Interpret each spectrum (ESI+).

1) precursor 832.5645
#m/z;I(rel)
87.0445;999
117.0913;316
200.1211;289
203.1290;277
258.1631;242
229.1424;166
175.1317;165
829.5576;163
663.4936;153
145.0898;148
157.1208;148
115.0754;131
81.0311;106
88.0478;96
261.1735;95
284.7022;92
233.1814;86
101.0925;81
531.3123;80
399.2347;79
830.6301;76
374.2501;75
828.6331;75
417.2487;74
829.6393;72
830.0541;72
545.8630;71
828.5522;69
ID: Low-mass fragments fit 117.0913 C6H13O2+, 115.0754 C6H11O2+, 87.0445 C4H7O2+. No confident formula. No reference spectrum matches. Retention time: 9.2 min.

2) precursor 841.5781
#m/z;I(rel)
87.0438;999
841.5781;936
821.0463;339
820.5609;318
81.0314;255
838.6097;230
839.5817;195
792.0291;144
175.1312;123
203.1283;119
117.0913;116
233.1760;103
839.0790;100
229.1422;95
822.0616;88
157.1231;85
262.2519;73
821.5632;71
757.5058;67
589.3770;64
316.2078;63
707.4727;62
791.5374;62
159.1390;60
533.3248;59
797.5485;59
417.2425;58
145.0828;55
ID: Low-mass fragments fit 157.1231 C9H17O2+, 117.0913 C6H13O2+, 87.0438 C4H7O2+. No confident formula. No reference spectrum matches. Retention time: 9.2 min.

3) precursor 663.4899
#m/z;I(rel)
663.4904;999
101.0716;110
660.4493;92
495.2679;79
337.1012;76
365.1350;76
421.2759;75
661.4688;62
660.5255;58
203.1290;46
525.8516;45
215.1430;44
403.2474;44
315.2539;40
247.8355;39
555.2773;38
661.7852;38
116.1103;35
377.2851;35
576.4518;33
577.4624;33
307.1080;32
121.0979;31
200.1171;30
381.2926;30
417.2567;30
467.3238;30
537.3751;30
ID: Tentative composition C36H68N2NaO7+. A better scan would help confirm this. Retention time: 9.2 min.

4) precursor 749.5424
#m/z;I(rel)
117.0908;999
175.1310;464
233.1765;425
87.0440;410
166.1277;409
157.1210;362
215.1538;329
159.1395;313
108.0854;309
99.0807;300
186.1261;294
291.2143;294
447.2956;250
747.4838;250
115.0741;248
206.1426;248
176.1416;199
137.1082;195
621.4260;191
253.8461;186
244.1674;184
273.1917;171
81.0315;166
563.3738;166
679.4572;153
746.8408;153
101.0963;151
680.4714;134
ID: Low-mass fragments fit 101.0963 C6H13O+, 99.0807 C6H11O+, 87.0440 C4H7O2+. No confident formula. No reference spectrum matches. Retention time: 9.3 min.

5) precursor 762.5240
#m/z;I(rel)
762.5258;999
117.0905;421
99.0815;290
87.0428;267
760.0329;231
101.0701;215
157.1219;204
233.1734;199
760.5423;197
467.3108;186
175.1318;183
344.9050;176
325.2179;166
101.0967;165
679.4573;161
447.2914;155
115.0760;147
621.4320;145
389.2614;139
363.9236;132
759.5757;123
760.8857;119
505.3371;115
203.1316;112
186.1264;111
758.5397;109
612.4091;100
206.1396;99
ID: Low-mass fragments fit 115.0760 C6H11O2+, 101.0967 C6H13O+. No confident formula. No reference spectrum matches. Retention time: 9.3 min.

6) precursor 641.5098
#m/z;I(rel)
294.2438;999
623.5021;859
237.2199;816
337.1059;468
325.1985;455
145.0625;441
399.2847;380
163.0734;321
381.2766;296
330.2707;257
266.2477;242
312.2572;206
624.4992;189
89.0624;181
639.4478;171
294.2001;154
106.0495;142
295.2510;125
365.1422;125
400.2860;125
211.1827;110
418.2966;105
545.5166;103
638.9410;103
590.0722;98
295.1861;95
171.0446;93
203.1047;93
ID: Ion C36H69N2O7+, likely [M+H]+ of C36H68N2O7; structure open. Class: Carboxylic acids and derivatives. Retention time: 9.2 min.
Fragment ions: 106.0495: C3H8NO3+; 171.0446: C11H7O2+; 266.2477: C17H32NO+; 294.2438: C18H32NO2+; 295.1861: C12H27N2O6+; 312.2572: C21H32N2+•; 325.1985: C13H29N2O7+; 381.2766: C21H37N2O4+; 399.2847: C21H39N2O5+; 545.5166: C33H69O5+; 623.5021: C36H67N2O6+
Structure candidates for C36H68N2O7 [M+H]+, most likely first: Topostin D (D640), CCCCCCCCCCCCCC(CC(=O)NCC(=O)NC(CO)C(=O)O)OC(=O)CCCCCCCCCCCC(C)C, p=0.14; CC(C)CCCCCCCCCCCC(=O)OC(CCCCCCCCCCC(C)C)CC(=O)NCC(=O)NC(CO)C(=O)O, p=0.14; NAGlySer 15:0/16:0, CCCCCCCCCCCCCCC(=O)OC(CCCCCCCC)CCCCCCC(=O)NCC(=O)NC(CO)C(=O)O, p=0.04; none of these, p=0.68

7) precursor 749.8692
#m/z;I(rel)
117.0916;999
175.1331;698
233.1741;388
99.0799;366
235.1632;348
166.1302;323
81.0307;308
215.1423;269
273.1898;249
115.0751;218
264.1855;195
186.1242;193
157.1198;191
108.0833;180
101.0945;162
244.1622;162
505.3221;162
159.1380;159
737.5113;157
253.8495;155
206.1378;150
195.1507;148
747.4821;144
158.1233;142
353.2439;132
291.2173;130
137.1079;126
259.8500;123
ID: Low-mass fragments fit 159.1380 C9H19O2+, 137.1079 C8H13N2+, 117.0916 C6H13O2+. No confident formula. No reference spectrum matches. Retention time: 9.3 min.

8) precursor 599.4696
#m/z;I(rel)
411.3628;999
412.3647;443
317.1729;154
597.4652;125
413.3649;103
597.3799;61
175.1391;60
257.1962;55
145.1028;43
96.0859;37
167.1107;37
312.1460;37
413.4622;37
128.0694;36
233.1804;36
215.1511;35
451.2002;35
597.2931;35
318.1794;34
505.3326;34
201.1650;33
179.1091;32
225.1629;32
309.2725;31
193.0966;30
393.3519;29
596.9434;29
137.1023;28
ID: Tentative composition C38H63O5+. A better scan would help confirm this. Retention time: 9.2 min.
Fragment ions: 411.3628: C29H47O+

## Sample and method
Sample origin: Homo sapiens
MS platform: maXis
Study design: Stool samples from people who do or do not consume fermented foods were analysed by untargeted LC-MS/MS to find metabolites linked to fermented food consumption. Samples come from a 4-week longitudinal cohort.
Material: feces
Project: Danone fermentation study
